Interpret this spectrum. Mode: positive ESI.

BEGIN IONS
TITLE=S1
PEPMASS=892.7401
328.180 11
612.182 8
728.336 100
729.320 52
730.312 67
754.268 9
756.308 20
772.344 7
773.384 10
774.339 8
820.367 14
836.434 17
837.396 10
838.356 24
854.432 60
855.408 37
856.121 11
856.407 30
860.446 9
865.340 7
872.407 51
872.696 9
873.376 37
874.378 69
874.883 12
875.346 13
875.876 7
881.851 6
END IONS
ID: Ion formula probably C57H98NO6+. Some main peaks are unassigned, so the spectrum may be mixed. Retention time: 10.1 min.

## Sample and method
Organism: Fungi
MS platform: amaZon X
Preparation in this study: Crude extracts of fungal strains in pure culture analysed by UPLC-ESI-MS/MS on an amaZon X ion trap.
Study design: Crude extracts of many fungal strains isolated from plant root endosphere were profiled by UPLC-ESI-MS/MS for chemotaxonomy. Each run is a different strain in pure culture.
Method: UPLC-ESI-MS/MS, amaZon X
Material: crude extract of pure fungal culture
Setting: root endosphere isolate
Project: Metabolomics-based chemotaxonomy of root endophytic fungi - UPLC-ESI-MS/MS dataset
Tags: Endophytes, Fungi
